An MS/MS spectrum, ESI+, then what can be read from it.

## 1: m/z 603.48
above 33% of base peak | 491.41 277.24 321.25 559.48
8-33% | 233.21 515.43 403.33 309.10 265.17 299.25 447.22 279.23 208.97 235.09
Best ion formula, uncertain: C34H67O8+. The call may need more than this one scan. (p = 0.55). Retention time: 963 s.

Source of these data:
Organism or sample type: Celastrus orbiculatus
Instrument: Thermo LTQ
Data set: 20200424 Celastrace orbiculatus CBNU
Tags: Dihydroagarofuran
